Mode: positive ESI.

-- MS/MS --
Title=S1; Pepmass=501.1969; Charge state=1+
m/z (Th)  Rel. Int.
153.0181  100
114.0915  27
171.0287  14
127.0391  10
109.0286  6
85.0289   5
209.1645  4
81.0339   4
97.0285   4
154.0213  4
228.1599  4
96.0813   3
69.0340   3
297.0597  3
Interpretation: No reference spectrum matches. No formula scored well. Low-mass fragments fit 127.0391 C6H7O3+, 114.0915 C6H12NO+, 109.0286 C6H5O2+, 85.0289 C4H5O2+. Retention time: 155 s.

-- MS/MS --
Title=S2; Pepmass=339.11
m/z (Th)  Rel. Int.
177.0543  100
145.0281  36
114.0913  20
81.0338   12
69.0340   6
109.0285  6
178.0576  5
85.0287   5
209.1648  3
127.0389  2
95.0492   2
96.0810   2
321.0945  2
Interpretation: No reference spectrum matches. No formula scored well. Low-mass fragments fit 114.0913 C6H12NO+, 109.0285 C6H5O2+, 81.0338 C5H5O+, 69.0340 C4H5O+. Retention time: 157 s.

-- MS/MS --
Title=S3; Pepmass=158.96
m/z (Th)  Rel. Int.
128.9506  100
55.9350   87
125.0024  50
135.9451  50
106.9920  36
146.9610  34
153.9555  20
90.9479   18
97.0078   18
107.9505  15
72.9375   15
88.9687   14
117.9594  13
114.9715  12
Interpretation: Reads as inorganic or metal-containing ion. Retention time: 158 s.

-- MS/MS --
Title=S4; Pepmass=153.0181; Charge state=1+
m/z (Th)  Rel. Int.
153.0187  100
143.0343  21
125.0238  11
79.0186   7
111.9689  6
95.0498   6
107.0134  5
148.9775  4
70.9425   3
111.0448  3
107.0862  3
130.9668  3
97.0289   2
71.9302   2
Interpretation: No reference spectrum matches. No formula scored well. Low-mass fragments fit 125.0238 C6H5O3+, 97.0289 C5H5O2+. Retention time: 162 s.

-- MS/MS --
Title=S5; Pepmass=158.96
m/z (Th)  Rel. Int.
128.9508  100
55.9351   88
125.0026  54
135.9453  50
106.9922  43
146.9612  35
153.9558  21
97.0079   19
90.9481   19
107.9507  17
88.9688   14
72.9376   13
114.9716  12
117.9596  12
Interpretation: Reads as inorganic or metal-containing ion. Retention time: 165 s.

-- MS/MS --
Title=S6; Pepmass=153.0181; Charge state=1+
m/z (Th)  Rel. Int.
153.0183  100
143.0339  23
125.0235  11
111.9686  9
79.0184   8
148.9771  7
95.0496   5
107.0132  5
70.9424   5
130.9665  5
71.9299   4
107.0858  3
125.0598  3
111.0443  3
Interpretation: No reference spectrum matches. No formula scored well. Low-mass fragments fit 125.0235 C6H5O3+, 79.0184 C5H3O+. Retention time: 165 s.

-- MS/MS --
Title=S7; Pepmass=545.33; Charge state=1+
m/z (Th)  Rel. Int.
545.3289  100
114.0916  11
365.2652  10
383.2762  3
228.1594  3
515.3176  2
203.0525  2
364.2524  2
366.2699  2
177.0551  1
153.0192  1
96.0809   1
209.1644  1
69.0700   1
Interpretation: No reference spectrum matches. No formula scored well. Low-mass fragments fit 114.0916 C6H12NO+, 96.0809 C6H10N+, 69.0700 C5H9+. Retention time: 166 s.

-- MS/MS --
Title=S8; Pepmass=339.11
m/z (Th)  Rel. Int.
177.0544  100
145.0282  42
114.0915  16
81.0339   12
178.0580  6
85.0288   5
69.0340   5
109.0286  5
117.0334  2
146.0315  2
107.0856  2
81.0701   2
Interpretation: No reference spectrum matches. No formula scored well. Low-mass fragments fit 114.0915 C6H12NO+, 85.0288 C4H5O2+, 81.0339 C5H5O+. Retention time: 166 s.

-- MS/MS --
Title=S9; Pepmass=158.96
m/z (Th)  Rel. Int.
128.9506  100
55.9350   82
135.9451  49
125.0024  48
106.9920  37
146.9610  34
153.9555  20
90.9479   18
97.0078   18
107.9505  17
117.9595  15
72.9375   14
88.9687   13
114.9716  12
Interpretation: Reads as inorganic or metal-containing ion. Retention time: 168 s.

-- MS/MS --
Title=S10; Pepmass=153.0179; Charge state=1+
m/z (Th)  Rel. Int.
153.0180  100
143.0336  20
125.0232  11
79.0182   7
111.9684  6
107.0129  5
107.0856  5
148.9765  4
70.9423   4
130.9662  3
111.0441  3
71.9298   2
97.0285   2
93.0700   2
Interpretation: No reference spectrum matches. No formula scored well. Low-mass fragments fit 125.0232 C6H5O3+, 97.0285 C5H5O2+, 79.0182 C5H3O+. Retention time: 168 s.

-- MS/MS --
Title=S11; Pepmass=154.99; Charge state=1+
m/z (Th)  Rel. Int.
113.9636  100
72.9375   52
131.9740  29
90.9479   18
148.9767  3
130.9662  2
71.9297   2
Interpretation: Reads as inorganic or metal-containing ion. Retention time: 170 s.

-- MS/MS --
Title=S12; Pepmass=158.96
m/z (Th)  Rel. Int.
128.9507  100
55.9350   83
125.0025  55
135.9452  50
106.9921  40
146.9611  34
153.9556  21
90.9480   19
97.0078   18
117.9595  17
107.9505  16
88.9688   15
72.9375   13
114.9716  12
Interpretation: Reads as inorganic or metal-containing ion. Retention time: 172 s.

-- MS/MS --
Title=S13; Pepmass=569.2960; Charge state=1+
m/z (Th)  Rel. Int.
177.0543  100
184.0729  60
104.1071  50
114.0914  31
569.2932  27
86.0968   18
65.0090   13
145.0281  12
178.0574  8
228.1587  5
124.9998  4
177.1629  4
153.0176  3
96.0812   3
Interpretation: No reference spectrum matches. No formula scored well. Low-mass fragments fit 114.0914 C6H12NO+, 104.1071 C5H14NO+, 86.0968 C5H12N+. Retention time: 172 s.

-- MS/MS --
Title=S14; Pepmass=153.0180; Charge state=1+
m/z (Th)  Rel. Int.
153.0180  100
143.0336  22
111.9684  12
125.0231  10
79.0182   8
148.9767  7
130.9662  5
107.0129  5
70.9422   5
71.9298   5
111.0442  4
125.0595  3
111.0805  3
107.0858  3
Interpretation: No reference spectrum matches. No formula scored well. Low-mass fragments fit 125.0231 C6H5O3+, 79.0182 C5H3O+. Retention time: 173 s.

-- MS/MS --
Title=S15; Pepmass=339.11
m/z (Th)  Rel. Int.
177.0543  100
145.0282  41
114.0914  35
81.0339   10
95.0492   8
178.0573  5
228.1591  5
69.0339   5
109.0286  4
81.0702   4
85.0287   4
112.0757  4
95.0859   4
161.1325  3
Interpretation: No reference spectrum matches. No formula scored well. Low-mass fragments fit 114.0914 C6H12NO+, 95.0492 C6H7O+, 81.0339 C5H5O+. Retention time: 173 s.

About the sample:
Organism or sample type: Euphorbiaceae
Acquired on: Q-Exactive Plus
Preparation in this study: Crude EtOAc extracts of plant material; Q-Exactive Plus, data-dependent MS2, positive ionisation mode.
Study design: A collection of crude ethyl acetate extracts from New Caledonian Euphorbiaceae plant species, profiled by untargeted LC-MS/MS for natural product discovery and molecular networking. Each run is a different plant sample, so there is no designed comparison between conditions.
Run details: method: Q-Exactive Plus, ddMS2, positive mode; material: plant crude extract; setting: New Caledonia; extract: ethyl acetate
Study: New Caledonian Euphorbiaceae part1
